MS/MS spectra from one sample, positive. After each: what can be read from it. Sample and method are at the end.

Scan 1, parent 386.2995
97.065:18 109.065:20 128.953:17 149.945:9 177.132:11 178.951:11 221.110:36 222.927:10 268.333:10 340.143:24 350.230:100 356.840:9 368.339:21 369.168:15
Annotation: Low-mass fragments fit 109.065 C7H9O+, 97.065 C6H9O+. tR 301 s.

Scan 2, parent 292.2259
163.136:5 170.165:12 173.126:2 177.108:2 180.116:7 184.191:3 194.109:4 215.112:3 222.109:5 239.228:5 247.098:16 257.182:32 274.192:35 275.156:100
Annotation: Tentative composition C18H30NO2+. Some main peaks are unassigned, so the spectrum may be mixed. tR 310 s.

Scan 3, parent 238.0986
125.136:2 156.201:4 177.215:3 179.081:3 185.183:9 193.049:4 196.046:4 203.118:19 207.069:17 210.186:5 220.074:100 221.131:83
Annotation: Composition C13H17ClNO+; not identified further. A better scan would help confirm this. Some main peaks are unassigned, so the spectrum may be mixed. tR 329 s.

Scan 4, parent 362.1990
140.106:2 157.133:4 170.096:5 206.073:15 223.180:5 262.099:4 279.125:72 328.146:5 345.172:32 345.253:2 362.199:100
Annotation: Losses from the precursor: NH3 to 345.172. Low-mass fragments fit 170.096 C12H12N+, 157.133 C8H17N2O+. Ranked ion formulas (unconfirmed): C20H29ClN3O+ (score 0.30, explains 89%). tR 332 s.

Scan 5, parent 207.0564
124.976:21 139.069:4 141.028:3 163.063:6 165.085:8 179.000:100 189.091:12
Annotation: Composition C12H12ClO+; not identified further. A better scan would help confirm this. Some main peaks are unassigned, so the spectrum may be mixed. tR 335 s.

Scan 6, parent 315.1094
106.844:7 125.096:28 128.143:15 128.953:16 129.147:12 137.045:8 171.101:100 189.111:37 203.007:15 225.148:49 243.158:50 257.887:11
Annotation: Low-mass fragments fit 128.143 C8H18N+, 125.096 C8H13O+. tR 336 s.

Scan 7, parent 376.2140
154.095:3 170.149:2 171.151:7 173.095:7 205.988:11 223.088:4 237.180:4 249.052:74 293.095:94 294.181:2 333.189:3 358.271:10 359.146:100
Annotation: Tentative composition C21H31ClN3O+. A better scan would help confirm this. Some main peaks are unassigned, so the spectrum may be mixed. tR 342 s.

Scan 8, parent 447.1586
149.023:56 207.053:55 233.084:55 359.144:100[C24H22ClN+•] 409.981:28
Annotation: [2M+H]+ of C12H14ClNO, probably Norketamine, NC1(c2ccccc2Cl)CCCCC1=O. Another ion of the same compound would help confirm this. tR 346 s.

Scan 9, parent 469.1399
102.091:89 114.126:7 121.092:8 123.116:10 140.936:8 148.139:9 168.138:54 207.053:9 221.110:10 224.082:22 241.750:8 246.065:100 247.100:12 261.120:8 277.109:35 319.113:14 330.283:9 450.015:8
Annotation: Low-mass fragments fit 123.116 C9H15+, 102.091 C5H12NO+. tR 353 s.

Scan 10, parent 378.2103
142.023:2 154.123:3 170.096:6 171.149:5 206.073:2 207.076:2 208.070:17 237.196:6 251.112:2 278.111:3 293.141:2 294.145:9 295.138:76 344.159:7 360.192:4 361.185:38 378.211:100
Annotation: Losses from the precursor: NH3 to 361.185. Low-mass fragments fit 171.149 C9H19N2O+, 170.096 C12H12N+. Ranked ion formulas (unconfirmed): C16H29N5NaO4+ (score 0.10, explains 81%). tR 355 s.

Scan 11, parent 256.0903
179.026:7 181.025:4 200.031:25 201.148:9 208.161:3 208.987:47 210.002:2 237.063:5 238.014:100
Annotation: Tentative composition C13H17ClNO2+. The selected precursor is its M+2 isotope peak. tR 373 s.

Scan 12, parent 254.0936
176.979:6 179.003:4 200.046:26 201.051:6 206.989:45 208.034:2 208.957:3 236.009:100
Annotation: Composition C13H17ClNO2+; not identified further. A better scan would help confirm this. Some main peaks are unassigned, so the spectrum may be mixed. tR 376 s.

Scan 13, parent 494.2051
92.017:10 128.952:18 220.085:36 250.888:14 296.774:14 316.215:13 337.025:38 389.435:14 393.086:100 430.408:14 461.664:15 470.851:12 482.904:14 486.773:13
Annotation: Ranked ion formulas (unconfirmed): C21H38NO8P2+ (score 0.10, explains 48%). tR 379 s.

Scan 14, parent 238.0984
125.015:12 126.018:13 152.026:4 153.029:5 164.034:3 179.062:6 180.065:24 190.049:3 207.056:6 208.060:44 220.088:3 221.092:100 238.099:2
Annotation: Composition C13H17ClNO+; not identified further. Some main peaks are unassigned, so the spectrum may be mixed. tR 382 s.

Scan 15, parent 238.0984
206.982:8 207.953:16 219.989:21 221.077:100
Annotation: Composition C13H17ClNO+; not identified further. A better scan would help confirm this. Some main peaks are unassigned, so the spectrum may be mixed. tR 383 s.

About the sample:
Species: Mus musculus
Acquired on: LTQ Orbitrap Velos
Preparation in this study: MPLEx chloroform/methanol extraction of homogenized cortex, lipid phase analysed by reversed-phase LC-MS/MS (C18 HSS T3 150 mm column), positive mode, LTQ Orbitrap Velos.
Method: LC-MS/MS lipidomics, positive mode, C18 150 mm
Strain: C57BL/6J
Time: 2 days
Treatment: mock (PBS)
Material: brain cortex
Extract: MPLEx chloroform/methanol, lipid phase
Dataset: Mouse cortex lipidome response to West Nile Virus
